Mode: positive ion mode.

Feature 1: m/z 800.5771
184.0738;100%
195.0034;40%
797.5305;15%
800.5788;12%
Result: Ion formula probably C44H83NO9P+. Elutes at 1294 s.
Peaks:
- 184.0738: C5H15NO4P+
- 800.5788: precursor

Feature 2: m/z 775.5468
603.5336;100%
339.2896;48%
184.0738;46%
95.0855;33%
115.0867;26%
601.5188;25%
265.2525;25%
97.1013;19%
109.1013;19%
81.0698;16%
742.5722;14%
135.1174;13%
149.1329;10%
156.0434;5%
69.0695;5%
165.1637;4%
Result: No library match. Formula: undetermined. Fragments with one fitting formula: 149.1329 C11H17+, 135.1174 C10H15+, 115.0867 C5H11N2O+, 109.1013 C8H13+, 97.1013 C7H13+, 95.0855 C7H11+, 81.0698 C6H9+. Elutes at 1296 s.

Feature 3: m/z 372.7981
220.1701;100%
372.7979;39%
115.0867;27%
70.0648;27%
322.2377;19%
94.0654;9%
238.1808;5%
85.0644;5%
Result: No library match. Formula: undetermined. Fragments with one fitting formula: 115.0867 C5H11N2O+, 94.0654 C6H8N+, 70.0648 C4H8N+. Often a marker: 70.0648 (proline immonium); isomers are possible. Elutes at 1312 s.

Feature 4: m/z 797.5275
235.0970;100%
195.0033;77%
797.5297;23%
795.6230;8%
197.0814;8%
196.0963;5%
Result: Ion formula probably C42H79NaO10P+. Elutes at 1317 s.
Peaks:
- 195.0033: C3H9NaO6P+
- 197.0814: C10H13O4+
- 235.0970: C13H15O4+
- 797.5297: precursor

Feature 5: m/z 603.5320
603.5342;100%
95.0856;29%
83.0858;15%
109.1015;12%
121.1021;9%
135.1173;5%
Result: Ion formula probably C39H71O4+. Elutes at 1365 s.
Peaks:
- 83.0858: C6H11+
- 95.0856: C7H11+
- 109.1015: C8H13+
- 121.1021: C9H13+
- 135.1173: C10H15+
- 603.5342: precursor

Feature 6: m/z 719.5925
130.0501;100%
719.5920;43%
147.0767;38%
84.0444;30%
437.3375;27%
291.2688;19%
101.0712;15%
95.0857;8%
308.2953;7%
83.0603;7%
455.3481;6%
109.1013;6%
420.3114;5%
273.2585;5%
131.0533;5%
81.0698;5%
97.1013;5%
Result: Ion formula probably C43H79N2O6+. Elutes at 1373 s.
Possible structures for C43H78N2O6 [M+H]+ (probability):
- 0.11 CCCCCCCCC=CCCCCCCCC(=O)OC(CCCCCCCC=CCCCCCCCC)CC(=O)NC(CCC(N)=O)C(=O)O (in silico)
- 0.03 CCCCCCCCC=CCCCCCCCC(=O)OC(C=CCCCCCCCC)CCCCCCCCC(=O)NC(CCC(N)=O)C(=O)O (in silico)
- 0.03 CCCCCCC=CCCCCCCCC(=O)OC(CCCC=CCCCCCCCC)CCCCCCCC(=O)NC(CCC(N)=O)C(=O)O (in silico)
- 0.83 something else
Peaks:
- 81.0698: C6H9+
- 83.0603: C4H7N2+
- 84.0444: C4H6NO+
- 95.0857: C7H11+
- 97.1013: C7H13+
- 101.0712: C4H9N2O+
- 109.1013: C8H13+
- 130.0501: C5H8NO3+
- 147.0767: C5H11N2O3+
- 273.2585: C20H33+
- 291.2688: C20H35O+
- 308.2953: C20H38NO+
- 420.3114: C25H42NO4+
- 437.3375: C25H45N2O4+
- 455.3481: C25H47N2O5+
- 719.5920: precursor

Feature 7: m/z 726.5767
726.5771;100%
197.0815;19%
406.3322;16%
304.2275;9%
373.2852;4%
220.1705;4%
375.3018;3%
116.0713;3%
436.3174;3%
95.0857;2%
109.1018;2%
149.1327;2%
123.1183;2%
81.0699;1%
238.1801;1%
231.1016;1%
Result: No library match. Ranked ion formulas (unconfirmed): C42H81NO6P+ (score 0.37, explains 96%). Fragments with one fitting formula: 149.1327 C11H17+, 116.0713 C5H10NO2+, 109.1018 C8H13+, 95.0857 C7H11+, 81.0699 C6H9+. Elutes at 1390 s.

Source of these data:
Organism: Thalassobius
Mass spectrometer: impact II
Strain: Cn-5-15
Extract: Wet
Medium: agar
Project: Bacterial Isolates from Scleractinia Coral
